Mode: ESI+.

{"title": "S1", "prec_mz": 440.2994, "data": [[107.0851, 12, "C8H11+"], [143.0856, 14, "C11H11+"], [145.1010, 19, "C11H13+"], [159.1163, 17, "C12H15+"], [253.1945, 100], [271.2050, 40], [351.2311, 13, "C24H31O2+ (loss of H11NO4)"], [369.2416, 32, "C24H33O3+ (loss of H9NO3)"], [387.2523, 48, "C24H35O4+ (loss of 2 H2O + NH3)"], [405.2629, 16, "C24H37O5+ (loss of H2O + NH3)"]]}
Result: Likely formula C24H38O6 ([M+NH4]+, ion C24H42NO6+). Likely class: Steroids and steroid derivatives. Confidence 0.99. Retention time: 5.6 min.
Candidates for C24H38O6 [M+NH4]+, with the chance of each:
- CC(C(=O)CC(=O)O)C1CCC2C3C(O)CC4CC(O)CCC4(C)C3CC(O)C12C (in silico) 17%
- something else 83%

{"title": "S2", "prec_mz": 303.1698, "precursor_charge": "1+", "data": [[120.0808, 7, "C8H10N+"], [124.0757, 23, "C7H10NO+"], [148.0760, 7, "C9H10NO+"], [166.0862, 11, "C9H12NO2+"], [180.1017, 43, "C10H14NO2+"], [215.1179, 11, "C13H15N2O+ (loss of C4H8O2)"], [228.1245, 7], [243.1488, 80, "C15H19N2O+ (loss of C2H4O2)"], [244.1533, 7], [303.1694, 100, "C17H23N2O3+ precursor"]]}
Result: [M+H]+ of C17H22N2O3; a weak lead is CCC1=C(C)C(=O)NC1=Cc1[nH]c(C)c(CCC(=O)O)c1C or something close to it. Confidence 0.51. Retention time: 5.7 min.
Candidates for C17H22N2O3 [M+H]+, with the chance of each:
- CCC1=C(C)C(=O)NC1=Cc1[nH]c(C)c(CCC(=O)O)c1C 36%
- CCC1=C(CC)C(=Cc2[nH]cc(CCC(=O)O)c2C)NC1=O 3%
- something else 61%

{"title": "S3", "prec_mz": 789.5496, "precursor_charge": "1+", "data": [[143.0854, 11, "C11H11+"], [145.1011, 19, "C11H13+"], [147.1167, 10, "C11H15+"], [159.1167, 18, "C12H15+"], [171.1166, 10, "C13H15+"], [253.1947, 50, "C19H25+"], [327.2312, 100, "C22H31O2+"], [345.2417, 53, "C22H33O3+"], [355.2621, 30, "C24H35O2+"], [373.2730, 19, "C24H37O3+"]]}
Result: [2M+H]+ of C23H38O5; a weak lead is Norcholic acid, CC(CC(=O)O)C1CCC2C3C(O)CC4CC(O)CCC4(C)C3CC(O)C12C or something close to it. This ion alone may not settle the call. Confidence 0.54. Retention time: 5.7 min.

{"title": "S4", "prec_mz": 484.3627, "precursor_charge": "1+", "data": [[75.0262, 32], [81.0697, 23, "C6H9+"], [95.0854, 37, "C7H11+"], [107.0854, 19, "C8H11+"], [145.1012, 18, "C11H13+"], [147.1167, 18, "C11H15+"], [159.1167, 27, "C12H15+"], [395.2935, 28, "C27H39O2+ (loss of H11NO4)"], [413.3039, 100, "C27H41O3+ (loss of H9NO3)"], [431.3145, 89, "C27H43O4+ (loss of 2 H2O + NH3)"]]}
Result: Likely formula C27H46O6 ([M+NH4]+, ion C27H50NO6+). Likely class: Steroids and steroid derivatives. Confidence 0.95. Retention time: 5.7 min.
Candidates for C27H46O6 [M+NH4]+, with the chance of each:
- CC(CCC(O)C(C)C(=O)O)C1CCC2C3C(O)CC4CC(O)CCC4(C)C3CC(O)C12C 16%
- CC(CCCC(CO)C(=O)O)C1CCC2C3C(O)CC4CC(O)CCC4(C)C3CC(O)C12C 15%
- CC(CC(O)CC(C)C1CCC2C3C(O)CC4CC(O)CCC4(C)C3CC(O)C12C)C(=O)O 9%
- CC(CCCC(C)C1CCC2C3C(O)C(O)C4CC(O)CCC4(C)C3CC(O)C12C)C(=O)O 4%
- CC(CCC(O)C(C)C1CCC2C3C(O)CC4CC(O)CCC4(C)C3CC(O)C12C)C(=O)O 3%
- something else 53%

{"title": "S5", "prec_mz": 315.2525, "precursor_charge": "1+", "data": [[67.0542, 81, "C5H7+"], [69.0698, 21, "C5H9+"], [79.0540, 18, "C6H7+"], [81.0698, 88, "C6H9+"], [85.1009, 19, "C6H13+"], [93.0698, 21, "C7H9+"], [95.0854, 70, "C7H11+"], [109.1012, 24, "C8H13+"], [113.0960, 25, "C7H13O+"], [279.2314, 100, "C18H31O2+ (loss of 2 H2O)"]]}
Result: Likely formula C18H34O4 ([M+H]+, ion C18H35O4+). Likely class: Fatty Acyls. Confidence 0.92. Retention time: 5.8 min.

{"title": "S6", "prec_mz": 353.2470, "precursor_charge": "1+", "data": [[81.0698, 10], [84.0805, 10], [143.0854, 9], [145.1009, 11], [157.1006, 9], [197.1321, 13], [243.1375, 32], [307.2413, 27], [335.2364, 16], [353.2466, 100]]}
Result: Precursor loses H2O to 335.2364, CH2O2 to 307.2413. Fragments with one fitting formula: 157.1006 C12H13+, 145.1009 C11H13+, 143.0854 C11H11+, 84.0805 C5H10N+, 81.0698 C6H9+. Possible markers: 84.0805 (lysine or pipecolate immonium). Retention time: 5.8 min.

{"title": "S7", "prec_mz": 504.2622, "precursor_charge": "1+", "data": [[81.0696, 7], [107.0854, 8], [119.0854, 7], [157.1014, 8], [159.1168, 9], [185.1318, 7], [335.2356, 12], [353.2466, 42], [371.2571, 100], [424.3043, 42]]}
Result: Ion formula C24H42NO8S+; adduct and structure open. Some main peaks are unassigned, so the spectrum may be mixed. Retention time: 5.8 min.

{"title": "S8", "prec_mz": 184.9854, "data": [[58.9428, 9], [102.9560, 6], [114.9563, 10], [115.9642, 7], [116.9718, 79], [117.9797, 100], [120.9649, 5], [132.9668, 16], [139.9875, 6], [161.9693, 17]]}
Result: Reads as inorganic or metal-containing ion. Confidence 0.80. Retention time: 5.8 min.

{"title": "S9", "prec_mz": 315.2522, "precursor_charge": "1+", "data": [[67.0543, 72, "C5H7+"], [69.0699, 43, "C5H9+"], [81.0698, 100, "C6H9+"], [93.0696, 36, "C7H9+"], [95.0854, 70, "C7H11+"], [109.1011, 25, "C8H13+"], [121.1012, 50, "C9H13+"], [139.1115, 35, "C9H15O+"], [203.1278, 57, "C10H19O4+"], [279.2314, 87, "C18H31O2+ (loss of 2 H2O)"]]}
Result: A weak lead: FA 18:1;O2, C18H34O4, [M+H]+. Confidence 0.55. Retention time: 5.8 min.

{"title": "S10", "prec_mz": 593.3317, "precursor_charge": "1+", "data": [[70.0651, 29, "C4H8N+"], [120.0806, 5, "C8H10N+"], [124.0755, 13, "C7H10NO+"], [138.0914, 5, "C8H12NO+"], [180.1017, 100, "C10H14NO2+"], [303.1696, 33, "C17H23N2O3+"], [343.1631, 10], [344.1711, 11, "C19H24N2O4+•"], [468.2470, 6, "C26H34N3O5+"], [593.3328, 9, "C33H45N4O6+ precursor"]]}
Result: Tentatively Urobilinogen, CCC1=C(C)C(Cc2[nH]c(Cc3[nH]c(CC4NC(=O)C(C)=C4CC)c(C)c3CCC(=O)O)c(CCC(=O)O)c2C)NC1=O (C33H44N4O6, [M+H]+). Likely class: Tetrapyrroles and derivatives. Confidence 0.69. Retention time: 5.9 min.
Candidates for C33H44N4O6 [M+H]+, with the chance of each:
- Urobilinogen, CCC1=C(C)C(Cc2[nH]c(Cc3[nH]c(CC4NC(=O)C(C)=C4CC)c(C)c3CCC(=O)O)c(CCC(=O)O)c2C)NC1=O 69%
- CCC1=C(C)C(Cc2[nH]c(Cc3[nH]c(CC4NC(=O)C(CC)=C4C)c(C)c3CCC(=O)O)c(CCC(=O)O)c2C)NC1=O 6%
- something else 25%

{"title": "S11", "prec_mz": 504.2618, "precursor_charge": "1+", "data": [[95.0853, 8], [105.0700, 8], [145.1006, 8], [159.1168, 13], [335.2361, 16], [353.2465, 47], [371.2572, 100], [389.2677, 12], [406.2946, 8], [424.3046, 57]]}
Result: Ion formula C24H42NO8S+; adduct and structure open. Retention time: 5.9 min.

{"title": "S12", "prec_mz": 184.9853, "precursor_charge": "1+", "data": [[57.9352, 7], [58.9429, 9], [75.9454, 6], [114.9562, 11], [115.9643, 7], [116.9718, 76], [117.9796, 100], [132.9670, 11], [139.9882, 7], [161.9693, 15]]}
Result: Reads as inorganic or metal-containing ion. Confidence 0.80. Retention time: 5.9 min.

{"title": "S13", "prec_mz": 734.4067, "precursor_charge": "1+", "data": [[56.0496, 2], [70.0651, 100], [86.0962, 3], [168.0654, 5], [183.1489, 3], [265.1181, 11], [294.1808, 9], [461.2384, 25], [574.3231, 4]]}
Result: Fragments with one fitting formula: 168.0654 C8H10NO3+, 70.0651 C4H8N+. Possible markers: 70.0651 (proline immonium). Retention time: 5.9 min.

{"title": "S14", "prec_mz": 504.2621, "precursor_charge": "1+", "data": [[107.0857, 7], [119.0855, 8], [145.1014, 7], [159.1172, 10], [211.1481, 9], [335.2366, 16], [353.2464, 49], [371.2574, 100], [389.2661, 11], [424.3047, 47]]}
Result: Ion formula C24H42NO8S+; adduct and structure open. Retention time: 6.0 min.

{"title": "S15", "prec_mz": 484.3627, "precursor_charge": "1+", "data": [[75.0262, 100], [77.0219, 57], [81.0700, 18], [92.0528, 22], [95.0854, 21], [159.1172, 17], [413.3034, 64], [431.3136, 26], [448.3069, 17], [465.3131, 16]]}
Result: Ion formula C27H50NO6+; adduct and structure open. Retention time: 6.0 min.

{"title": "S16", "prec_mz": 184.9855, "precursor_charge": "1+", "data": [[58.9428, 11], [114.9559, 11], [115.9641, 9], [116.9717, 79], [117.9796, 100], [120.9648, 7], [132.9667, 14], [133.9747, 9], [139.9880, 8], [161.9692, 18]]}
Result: Reads as inorganic or metal-containing ion. Confidence 0.80. Retention time: 6.0 min.

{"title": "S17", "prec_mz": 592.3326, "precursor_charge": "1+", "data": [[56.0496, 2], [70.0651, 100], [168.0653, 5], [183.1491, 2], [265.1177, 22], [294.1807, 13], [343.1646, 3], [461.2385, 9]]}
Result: Fragments with one fitting formula: 168.0653 C8H10NO3+, 70.0651 C4H8N+. Possible markers: 70.0651 (proline immonium). Retention time: 6.0 min.

{"title": "S18", "prec_mz": 464.3173, "precursor_charge": "1+", "data": [[75.0262, 79, "C3H7S+"], [81.0699, 16, "C6H9+"], [98.0600, 38, "C5H8NO+"], [107.0854, 19, "C8H11+"], [108.0476, 93, "C3H10NOS+"], [382.3103, 45, "C26H40NO+ (loss of CH6O2S)"], [400.3200, 70, "C26H42NO2+ (loss of CH4OS)"], [428.2965, 19, "C27H42NOS+ (loss of 2 H2O)"], [446.3071, 100, "C27H44NO2S+ (loss of H2O)"], [464.3195, 39, "C27H46NO3S+ precursor"]]}
Result: Tentative composition C27H46NO3S+. Confidence 0.80. Retention time: 6.0 min.

{"title": "S19", "prec_mz": 830.5751, "precursor_charge": "1+", "data": [[70.0651, 6, "C4H8N+"], [84.0807, 5, "C5H10N+"], [119.0853, 5, "C9H11+"], [145.1010, 5, "C11H13+"], [159.1165, 7, "C12H15+"], [335.2354, 11, "C24H31O+"], [353.2465, 33, "C24H33O2+"], [371.2571, 100, "C24H35O3+"], [389.2690, 6, "C24H37O4+"], [424.3050, 73, "C24H42NO5+"]]}
Result: [2M+NH4]+ of C24H38O5; a weak lead is 3-Dehydrocholic acid, CC(CCC(=O)O)C1CCC2C3C(O)CC4CC(=O)CCC4(C)C3CC(O)C12C or something close to it. Likely class: Steroids and steroid derivatives. This ion alone may not settle the call. Confidence 0.53. Retention time: 6.1 min.

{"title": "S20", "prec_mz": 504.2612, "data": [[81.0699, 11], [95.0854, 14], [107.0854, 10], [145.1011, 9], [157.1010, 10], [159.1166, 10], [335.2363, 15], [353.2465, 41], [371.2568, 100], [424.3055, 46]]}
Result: Ion formula C24H42NO8S+; adduct and structure open. Retention time: 6.1 min.

{"title": "S21", "prec_mz": 593.3325, "precursor_charge": "1+", "data": [[120.0806, 4, "C8H10N+"], [124.0755, 23, "C7H10NO+"], [136.0755, 4, "C8H10NO+"], [138.0912, 6, "C8H12NO+"], [164.0706, 5, "C9H10NO2+"], [180.1016, 100, "C10H14NO2+"], [303.1698, 48, "C17H23N2O3+"], [343.1641, 5, "C19H23N2O4+"], [344.1718, 4], [468.2495, 6, "C26H34N3O5+"]]}
Result: [M+H]+ of C33H44N4O6, probably Urobilinogen, CCC1=C(C)C(Cc2[nH]c(Cc3[nH]c(CC4NC(=O)C(C)=C4CC)c(C)c3CCC(=O)O)c(CCC(=O)O)c2C)NC1=O. Likely class: Tetrapyrroles and derivatives. Confidence 0.71. Retention time: 6.1 min.
Candidates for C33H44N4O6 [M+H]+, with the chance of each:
- Urobilinogen, CCC1=C(C)C(Cc2[nH]c(Cc3[nH]c(CC4NC(=O)C(C)=C4CC)c(C)c3CCC(=O)O)c(CCC(=O)O)c2C)NC1=O 71%
- CCC1=C(C)C(Cc2[nH]c(Cc3[nH]c(CC4NC(=O)C(CC)=C4C)c(C)c3CCC(=O)O)c(CCC(=O)O)c2C)NC1=O 6%
- something else 23%

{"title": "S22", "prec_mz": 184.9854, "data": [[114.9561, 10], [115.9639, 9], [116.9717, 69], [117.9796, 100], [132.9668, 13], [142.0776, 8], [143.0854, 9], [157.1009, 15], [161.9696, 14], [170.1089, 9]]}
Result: Reads as inorganic or metal-containing ion. Confidence 0.80. Retention time: 6.1 min.

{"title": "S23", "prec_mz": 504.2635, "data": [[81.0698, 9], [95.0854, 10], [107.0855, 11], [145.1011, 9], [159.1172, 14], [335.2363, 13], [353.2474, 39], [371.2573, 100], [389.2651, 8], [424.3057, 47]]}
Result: Ion formula C24H42NO8S+; adduct and structure open. Retention time: 6.2 min.

{"title": "S24", "prec_mz": 484.3625, "precursor_charge": "1+", "data": [[81.0698, 15, "C6H9+"], [95.0854, 22, "C7H11+"], [105.0698, 17, "C8H9+"], [107.0854, 17, "C8H11+"], [119.0853, 17, "C9H11+"], [145.1012, 21, "C11H13+"], [147.1169, 16, "C11H15+"], [159.1167, 18, "C12H15+"], [413.3042, 100, "C27H41O3+ (loss of H9NO3)"], [431.3141, 97, "C27H43O4+ (loss of 2 H2O + NH3)"]]}
Result: Likely formula C27H46O6 ([M+NH4]+, ion C27H50NO6+). Confidence 0.98. Retention time: 6.2 min.
Candidates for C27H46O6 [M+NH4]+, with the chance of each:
- CC(CCC(O)C(C)C(=O)O)C1CCC2C3C(O)CC4CC(O)CCC4(C)C3CC(O)C12C 16%
- CC(CCCC(CO)C(=O)O)C1CCC2C3C(O)CC4CC(O)CCC4(C)C3CC(O)C12C 15%
- CC(CC(O)CC(C)C1CCC2C3C(O)CC4CC(O)CCC4(C)C3CC(O)C12C)C(=O)O 9%
- CC(CCCC(C)C1CCC2C3C(O)C(O)C4CC(O)CCC4(C)C3CC(O)C12C)C(=O)O 4%
- CC(CCC(O)C(C)C1CCC2C3C(O)CC4CC(O)CCC4(C)C3CC(O)C12C)C(=O)O 3%
- something else 53%

{"title": "S25", "prec_mz": 408.3097, "precursor_charge": "1+", "data": [[81.0698, 10, "C6H9+"], [105.0699, 10, "C8H9+"], [107.0855, 10, "C8H11+"], [119.0853, 12, "C9H11+"], [133.1012, 10, "C10H13+"], [145.1010, 12, "C11H13+"], [159.1169, 11, "C12H15+"], [213.1633, 9, "C16H21+"], [355.2623, 100, "C24H35O2+ (loss of 2 H2O + NH3)"], [373.2727, 42, "C24H37O3+ (loss of H2O + NH3)"]]}
Result: [M+NH4]+ of C24H38O4; a weak lead is 7alpha-hydroxy-3-oxo-5beta-cholan-24-oate, CC(CCC(=O)O)C1CCC2C3C(O)CC4CC(=O)CCC4(C)C3CCC12C or something close to it. Likely class: Steroids and steroid derivatives. Confidence 0.67. Retention time: 6.2 min.
Candidates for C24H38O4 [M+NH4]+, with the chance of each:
- Apocholic acid, CC(CCC(=O)O)C1CCC2=C3CCC4CC(O)CCC4(C)C3CC(O)C21C 30%
- 7alpha-hydroxy-3-oxo-5beta-cholan-24-oate, CC(CCC(=O)O)C1CCC2C3C(O)CC4CC(=O)CCC4(C)C3CCC12C 12%
- something else 58%

{"title": "S26", "prec_mz": 484.3624, "precursor_charge": "1+", "data": [[81.0698, 11, "C6H9+"], [93.0697, 9, "C7H9+"], [95.0854, 16, "C7H11+"], [105.0698, 9, "C8H9+"], [107.0854, 10, "C8H11+"], [145.1011, 14, "C11H13+"], [159.1167, 12, "C12H15+"], [213.1638, 10, "C16H21+"], [413.3039, 100, "C27H41O3+ (loss of H9NO3)"], [431.3146, 59, "C27H43O4+ (loss of 2 H2O + NH3)"]]}
Result: Likely formula C27H46O6 ([M+NH4]+, ion C27H50NO6+). Confidence 0.98. Retention time: 6.2 min.
Candidates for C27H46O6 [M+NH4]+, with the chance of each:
- CC(CCC(O)C(C)C(=O)O)C1CCC2C3C(O)CC4CC(O)CCC4(C)C3CC(O)C12C 16%
- CC(CCCC(CO)C(=O)O)C1CCC2C3C(O)CC4CC(O)CCC4(C)C3CC(O)C12C 15%
- CC(CC(O)CC(C)C1CCC2C3C(O)CC4CC(O)CCC4(C)C3CC(O)C12C)C(=O)O 9%
- CC(CCCC(C)C1CCC2C3C(O)C(O)C4CC(O)CCC4(C)C3CC(O)C12C)C(=O)O 4%
- CC(CCC(O)C(C)C1CCC2C3C(O)CC4CC(O)CCC4(C)C3CC(O)C12C)C(=O)O 3%
- something else 53%

{"title": "S27", "prec_mz": 464.3177, "precursor_charge": "1+", "data": [[75.0262, 100, "C3H7S+"], [81.0697, 10, "C6H9+"], [92.0527, 22, "C3H10NS+"], [93.0699, 8, "C7H9+"], [104.1070, 10, "C5H14NO+"], [107.0855, 9, "C8H11+"], [184.0731, 11], [337.2512, 10, "C24H33O+"], [428.2979, 15, "C27H42NOS+ (loss of 2 H2O)"], [446.3086, 36, "C27H44NO2S+ (loss of H2O)"]]}
Result: Tentative composition C27H46NO3S+. Likely class: Steroids and steroid derivatives. Confidence 0.89. Retention time: 6.2 min.

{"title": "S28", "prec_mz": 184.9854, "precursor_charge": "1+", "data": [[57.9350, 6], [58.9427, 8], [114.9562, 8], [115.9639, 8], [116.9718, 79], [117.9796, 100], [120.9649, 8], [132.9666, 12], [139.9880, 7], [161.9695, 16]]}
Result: Reads as inorganic or metal-containing ion. Confidence 0.80. Retention time: 6.2 min.

{"title": "S29", "prec_mz": 834.6078, "precursor_charge": "1+", "data": [[81.0697, 24, "C6H9+"], [109.1011, 23, "C8H13+"], [147.1168, 23, "C11H15+"], [161.1318, 22, "C12H17+"], [255.2099, 52, "C19H27+"], [257.2258, 61, "C19H29+"], [355.2631, 79, "C24H35O2+"], [373.2732, 97, "C24H37O3+"], [391.2833, 100, "C24H39O4+"], [409.2942, 33, "C24H41O5+"]]}
Result: Tentative composition C48H84NO10+. This ion alone may not settle the call. Confidence 0.83. Retention time: 6.3 min.

{"title": "S30", "prec_mz": 464.3182, "precursor_charge": "1+", "data": [[75.0262, 100, "C3H7S+"], [92.0527, 21, "C3H10NS+"], [174.0945, 9, "C8H16NOS+"], [209.1323, 12, "C16H17+"], [213.1634, 9, "C16H21+"], [319.2417, 10, "C24H31+"], [337.2519, 19, "C24H33O+"], [428.2973, 74, "C27H42NOS+ (loss of 2 H2O)"], [446.3075, 18, "C27H44NO2S+ (loss of H2O)"], [464.3196, 8, "C27H46NO3S+ precursor"]]}
Result: Tentative composition C27H46NO3S+. Likely class: Steroids and steroid derivatives. Confidence 0.89. Retention time: 6.3 min.

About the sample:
Sample origin: Mus musculus
Mass spectrometer: Q Exactive
Sample metadata: extract: 70% methanol; material: cecum
Project: BAAT knockout mouse metabolome
Tags: Mouse, bile acid, BAAT
